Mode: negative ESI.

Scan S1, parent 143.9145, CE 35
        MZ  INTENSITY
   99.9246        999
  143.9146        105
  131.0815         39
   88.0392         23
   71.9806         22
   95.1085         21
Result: Likely inorganic or metal-containing ion. Estimated probability 0.65. Eluted at 835 s.

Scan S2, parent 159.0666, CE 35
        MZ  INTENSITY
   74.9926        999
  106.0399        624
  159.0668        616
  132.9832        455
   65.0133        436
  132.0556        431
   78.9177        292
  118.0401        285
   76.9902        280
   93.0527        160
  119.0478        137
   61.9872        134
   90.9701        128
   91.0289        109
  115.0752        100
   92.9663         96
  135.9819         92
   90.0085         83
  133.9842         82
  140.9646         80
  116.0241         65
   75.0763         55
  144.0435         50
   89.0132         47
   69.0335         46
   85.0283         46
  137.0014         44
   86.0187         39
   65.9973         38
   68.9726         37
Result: Tentative composition C8H7N4-. The call may need more than this one scan. Eluted at 836 s.

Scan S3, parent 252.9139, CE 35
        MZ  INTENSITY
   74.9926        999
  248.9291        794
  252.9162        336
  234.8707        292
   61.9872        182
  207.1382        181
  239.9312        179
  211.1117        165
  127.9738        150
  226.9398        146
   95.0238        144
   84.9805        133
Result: Likely inorganic or metal-containing ion. Estimated probability 0.65. Eluted at 836 s.

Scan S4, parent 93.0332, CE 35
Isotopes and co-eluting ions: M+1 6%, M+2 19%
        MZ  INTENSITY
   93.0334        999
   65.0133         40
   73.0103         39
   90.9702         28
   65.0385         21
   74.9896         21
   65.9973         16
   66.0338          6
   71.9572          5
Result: Precursor loses CO to 65.0385. Eluted at 838 s.

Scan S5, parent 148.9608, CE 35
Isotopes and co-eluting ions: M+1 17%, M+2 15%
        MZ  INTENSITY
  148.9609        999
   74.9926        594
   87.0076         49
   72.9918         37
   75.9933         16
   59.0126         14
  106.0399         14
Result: No annotation. Eluted at 848 s.

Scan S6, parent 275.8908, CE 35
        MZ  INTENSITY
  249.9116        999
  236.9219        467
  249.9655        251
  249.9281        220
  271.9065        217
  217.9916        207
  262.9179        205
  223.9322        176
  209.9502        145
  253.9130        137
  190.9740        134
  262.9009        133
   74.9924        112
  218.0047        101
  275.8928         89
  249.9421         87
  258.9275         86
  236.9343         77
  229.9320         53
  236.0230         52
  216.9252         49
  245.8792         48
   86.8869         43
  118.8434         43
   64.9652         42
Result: Likely inorganic or metal-containing ion. Estimated probability 0.80. Eluted at 849 s.

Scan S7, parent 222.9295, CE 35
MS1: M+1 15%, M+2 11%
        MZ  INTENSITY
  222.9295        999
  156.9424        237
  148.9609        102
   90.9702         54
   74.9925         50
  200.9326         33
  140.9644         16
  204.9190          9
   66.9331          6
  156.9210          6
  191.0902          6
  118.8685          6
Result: Likely inorganic or metal-containing ion. Estimated probability 0.80. Eluted at 849 s.

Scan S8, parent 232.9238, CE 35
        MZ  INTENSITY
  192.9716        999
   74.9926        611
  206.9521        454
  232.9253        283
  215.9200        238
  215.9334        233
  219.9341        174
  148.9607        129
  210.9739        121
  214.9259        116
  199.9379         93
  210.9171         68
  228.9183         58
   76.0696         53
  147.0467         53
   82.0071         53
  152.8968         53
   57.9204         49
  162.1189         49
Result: Likely inorganic or metal-containing ion. Estimated probability 0.80. Eluted at 851 s.

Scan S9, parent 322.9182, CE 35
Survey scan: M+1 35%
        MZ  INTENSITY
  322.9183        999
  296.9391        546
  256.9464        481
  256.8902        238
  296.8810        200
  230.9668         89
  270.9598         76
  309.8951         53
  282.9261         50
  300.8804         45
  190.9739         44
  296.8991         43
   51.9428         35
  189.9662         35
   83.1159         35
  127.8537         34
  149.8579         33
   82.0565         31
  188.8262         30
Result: Likely inorganic or metal-containing ion. Estimated probability 0.80. Eluted at 851 s.

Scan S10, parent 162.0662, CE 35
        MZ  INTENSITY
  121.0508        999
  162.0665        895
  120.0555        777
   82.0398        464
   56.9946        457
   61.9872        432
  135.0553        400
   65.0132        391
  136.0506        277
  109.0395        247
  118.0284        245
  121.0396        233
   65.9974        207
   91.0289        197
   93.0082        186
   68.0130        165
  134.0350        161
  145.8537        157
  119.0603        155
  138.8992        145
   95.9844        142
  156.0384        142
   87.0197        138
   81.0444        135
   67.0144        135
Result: Precursor loses HCN to 135.0553, C2H2O to 120.0555, HNCO to 119.0603. Fragments with one fitting formula: 119.0603 C7H7N2-, 109.0395 C5H5N2O-, 91.0289 C5H3N2-, 82.0398 C3H4N3-, 68.0130 C3H2NO-. Eluted at 851 s.

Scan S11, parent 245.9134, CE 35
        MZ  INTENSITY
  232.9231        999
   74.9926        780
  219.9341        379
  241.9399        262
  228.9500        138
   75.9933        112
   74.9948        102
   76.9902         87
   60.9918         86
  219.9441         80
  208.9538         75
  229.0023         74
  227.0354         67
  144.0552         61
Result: Likely inorganic or metal-containing ion. Estimated probability 0.80. Eluted at 856 s.

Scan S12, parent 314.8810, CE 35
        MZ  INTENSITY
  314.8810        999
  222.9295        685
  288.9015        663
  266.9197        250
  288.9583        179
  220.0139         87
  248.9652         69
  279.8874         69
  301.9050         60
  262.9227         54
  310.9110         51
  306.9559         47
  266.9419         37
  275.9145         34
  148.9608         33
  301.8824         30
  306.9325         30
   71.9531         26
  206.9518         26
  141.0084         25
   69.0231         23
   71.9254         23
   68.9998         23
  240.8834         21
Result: Likely inorganic or metal-containing ion. Estimated probability 0.80. Eluted at 857 s.

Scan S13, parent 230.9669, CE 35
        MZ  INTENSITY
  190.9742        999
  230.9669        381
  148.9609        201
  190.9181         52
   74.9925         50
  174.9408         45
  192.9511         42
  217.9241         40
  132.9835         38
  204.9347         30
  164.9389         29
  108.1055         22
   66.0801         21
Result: Likely inorganic or metal-containing ion. Estimated probability 0.80. Eluted at 858 s.

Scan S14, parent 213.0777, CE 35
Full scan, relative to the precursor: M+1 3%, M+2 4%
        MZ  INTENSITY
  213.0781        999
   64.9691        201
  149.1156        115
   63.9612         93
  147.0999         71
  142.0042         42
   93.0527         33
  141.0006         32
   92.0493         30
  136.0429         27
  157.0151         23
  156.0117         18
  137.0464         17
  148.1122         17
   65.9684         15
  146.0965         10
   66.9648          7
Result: Fragments with one fitting formula: 148.1122 C10H14N-, 92.0493 C6H6N-. Eluted at 858 s.

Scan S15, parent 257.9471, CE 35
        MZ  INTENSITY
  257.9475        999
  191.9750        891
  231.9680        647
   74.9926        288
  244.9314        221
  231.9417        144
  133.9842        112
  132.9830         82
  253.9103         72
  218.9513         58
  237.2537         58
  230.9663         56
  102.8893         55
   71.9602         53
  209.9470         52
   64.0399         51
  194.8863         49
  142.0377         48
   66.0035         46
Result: Likely inorganic or metal-containing ion. Estimated probability 0.80. Eluted at 860 s.

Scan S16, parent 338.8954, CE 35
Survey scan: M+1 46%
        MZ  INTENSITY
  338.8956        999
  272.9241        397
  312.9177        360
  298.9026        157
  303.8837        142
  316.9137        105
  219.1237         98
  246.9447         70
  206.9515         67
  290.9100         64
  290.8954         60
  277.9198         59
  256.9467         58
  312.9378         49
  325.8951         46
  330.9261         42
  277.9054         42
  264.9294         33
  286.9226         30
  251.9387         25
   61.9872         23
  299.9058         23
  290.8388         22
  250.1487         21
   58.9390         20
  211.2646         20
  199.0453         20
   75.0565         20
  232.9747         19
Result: Likely inorganic or metal-containing ion. Estimated probability 0.80. Eluted at 863 s.

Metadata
MS platform: Q Exactive
Study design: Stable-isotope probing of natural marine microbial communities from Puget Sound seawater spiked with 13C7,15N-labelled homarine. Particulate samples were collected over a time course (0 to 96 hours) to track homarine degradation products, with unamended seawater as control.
Sample: method: HILIC negative mode DDA; material: standard mix of compounds in water; run type: standard; chromatography: HILIC; SeQuant ZIC- pHILIC (150 x 2.1mm,5um); sample source: Standards
Title: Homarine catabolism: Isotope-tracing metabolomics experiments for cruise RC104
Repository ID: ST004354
